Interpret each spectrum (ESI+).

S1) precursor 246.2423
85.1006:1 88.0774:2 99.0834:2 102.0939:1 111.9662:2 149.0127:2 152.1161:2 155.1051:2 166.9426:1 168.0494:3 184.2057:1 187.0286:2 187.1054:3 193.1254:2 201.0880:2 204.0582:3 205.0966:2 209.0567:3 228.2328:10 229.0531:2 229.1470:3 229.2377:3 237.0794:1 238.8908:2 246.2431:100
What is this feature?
The ion is C14H32NO2+. Observed at 5.8 min.

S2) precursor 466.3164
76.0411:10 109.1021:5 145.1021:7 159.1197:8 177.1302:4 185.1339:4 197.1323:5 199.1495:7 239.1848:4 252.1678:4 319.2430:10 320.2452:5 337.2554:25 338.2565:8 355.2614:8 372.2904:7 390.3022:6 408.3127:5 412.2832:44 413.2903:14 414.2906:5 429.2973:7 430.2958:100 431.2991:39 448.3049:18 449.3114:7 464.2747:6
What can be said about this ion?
[M+H]+ of C26H43NO6, probably glycocholic acid, CC(CCC(=O)NCC(=O)O)C1CCC2C3C(O)CC4CC(O)CCC4(C)C3CC(O)C12C. Class: Steroids and steroid derivatives. (p = 0.86). Observed at 5.8 min.
Annotated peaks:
  430.2958 = C26H40NO4+ loss of 2 H2O
  413.2903 = C23H41O6+ loss of C3H3N
  412.2832 = C23H40O6+•
  408.3127 = C24H42NO4+ loss of C2H2O2
  390.3022 = C24H40NO3+ loss of C2H4O3
  372.2904 = C24H38NO2+ loss of C2H6O4
  337.2554 = C24H33O+
  319.2430 = C24H31+
  199.1495 = C15H19+
  197.1323 = C15H17+
  185.1339 = C14H17+
  145.1021 = C11H13+
  109.1021 = C8H13+
Chance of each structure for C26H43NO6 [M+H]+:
  glycocholic acid, CC(CCC(=O)NCC(=O)O)C1CCC2C3C(O)CC4CC(O)CCC4(C)C3CC(O)C12C, p=0.86
  something else, p=0.14

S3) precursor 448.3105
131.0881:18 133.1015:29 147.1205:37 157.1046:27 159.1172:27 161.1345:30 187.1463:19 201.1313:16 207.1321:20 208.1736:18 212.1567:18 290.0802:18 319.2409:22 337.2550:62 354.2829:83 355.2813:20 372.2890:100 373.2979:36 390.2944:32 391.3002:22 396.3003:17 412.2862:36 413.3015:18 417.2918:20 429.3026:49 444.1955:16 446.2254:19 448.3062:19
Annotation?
Fragments with one fitting formula: 159.1172 C12H15+, 133.1015 C10H13+. Observed at 5.8 min.

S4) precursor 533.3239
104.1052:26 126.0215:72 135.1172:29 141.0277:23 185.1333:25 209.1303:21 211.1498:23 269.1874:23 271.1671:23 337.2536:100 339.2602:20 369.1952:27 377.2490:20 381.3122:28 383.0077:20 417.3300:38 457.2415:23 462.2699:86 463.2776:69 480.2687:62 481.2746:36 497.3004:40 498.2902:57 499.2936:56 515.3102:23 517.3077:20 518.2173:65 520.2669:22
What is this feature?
Tentatively Taurocholic acid, CC(CCC(=O)NCCS(=O)(=O)O)C1CCC2C3C(O)CC4CC(O)CCC4(C)C3CC(O)C12C or a related isomer (C26H45NO7S, [M+NH4]+). A better scan would help confirm this. (p = 0.51). Observed at 5.8 min.
Annotated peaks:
  517.3077 = C26H47NO7S+•
  498.2902 = C26H44NO6S+ loss of H2O + NH3
  481.2746 = C25H41N2O5S+ loss of CH8O2
  463.2776 = C26H41NO4S+•
  462.2699 = C26H40NO4S+ loss of H9NO3
  381.3122 = C22H41N2O3+
  377.2490 = C18H37N2O4S+
  369.1952 = C16H33O7S+
  271.1671 = C13H23N2O4+
  269.1874 = C14H25N2O3+
  211.1498 = C16H19+
  209.1303 = C11H17N2O2+
  185.1333 = C14H17+
  135.1172 = C10H15+
Chance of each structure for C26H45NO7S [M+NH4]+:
  Taurocholic acid, CC(CCC(=O)NCCS(=O)(=O)O)C1CCC2C3C(O)CC4CC(O)CCC4(C)C3CC(O)C12C, p=0.18
  CC(CCC(=O)NCCS(=O)(=O)O)C1CCC2C3CC(O)C4CC(O)CCC4(C)C3CC(O)C12C, p=0.09
  CC(CCC(=O)NCCS(=O)(=O)O)C1CCC2C3(O)CCC4CC(O)CCC4(C)C3CC(O)C12C, p=0.07
  taurohyocholic acid, CC(CCC(=O)NCCS(=O)(=O)O)C1CCC2C3C(O)C(O)C4CC(O)CCC4(C)C3CCC12C, p=0.05
  something else, p=0.61

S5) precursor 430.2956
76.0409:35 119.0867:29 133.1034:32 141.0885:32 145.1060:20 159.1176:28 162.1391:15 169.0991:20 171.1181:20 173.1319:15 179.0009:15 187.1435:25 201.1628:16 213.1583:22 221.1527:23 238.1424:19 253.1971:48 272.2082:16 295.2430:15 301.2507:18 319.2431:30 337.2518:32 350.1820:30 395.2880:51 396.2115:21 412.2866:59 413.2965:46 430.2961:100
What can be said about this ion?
Best ion formula, uncertain: C26H40NO4+. Observed at 5.8 min.

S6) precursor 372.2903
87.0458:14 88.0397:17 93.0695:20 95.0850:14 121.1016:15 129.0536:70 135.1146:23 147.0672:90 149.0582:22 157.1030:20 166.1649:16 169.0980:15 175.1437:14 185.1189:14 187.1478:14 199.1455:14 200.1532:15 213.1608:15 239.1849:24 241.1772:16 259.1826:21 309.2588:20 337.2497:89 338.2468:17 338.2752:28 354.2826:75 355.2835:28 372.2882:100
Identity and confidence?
Neutral losses: H2O to 354.2826. Fragments with one fitting formula: 169.0980 C8H13N2O2+, 121.1016 C9H13+, 93.0695 C7H9+, 88.0397 C3H6NO2+. Observed at 5.8 min.

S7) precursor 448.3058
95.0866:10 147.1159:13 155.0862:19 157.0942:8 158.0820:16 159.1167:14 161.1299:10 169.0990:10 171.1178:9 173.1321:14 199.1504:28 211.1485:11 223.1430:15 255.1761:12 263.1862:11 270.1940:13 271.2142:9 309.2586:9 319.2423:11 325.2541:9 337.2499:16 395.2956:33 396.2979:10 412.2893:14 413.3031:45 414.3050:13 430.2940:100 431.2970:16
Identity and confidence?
The ion is C26H42NO5+. Observed at 5.8 min.

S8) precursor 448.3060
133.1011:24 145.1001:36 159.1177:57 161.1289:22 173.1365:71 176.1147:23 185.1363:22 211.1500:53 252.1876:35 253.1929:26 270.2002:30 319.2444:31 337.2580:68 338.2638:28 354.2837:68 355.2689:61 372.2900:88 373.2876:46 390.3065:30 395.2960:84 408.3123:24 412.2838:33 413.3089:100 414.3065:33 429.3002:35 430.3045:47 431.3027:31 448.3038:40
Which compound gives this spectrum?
The ion is C26H42NO5+. Observed at 5.8 min.

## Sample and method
Organism: Mus musculus
MS platform: maXis 4G
Preparation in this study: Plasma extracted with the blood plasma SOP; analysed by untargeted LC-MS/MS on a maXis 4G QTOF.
Group: germ-free mouse
Project: Nobel twin study blood plasma
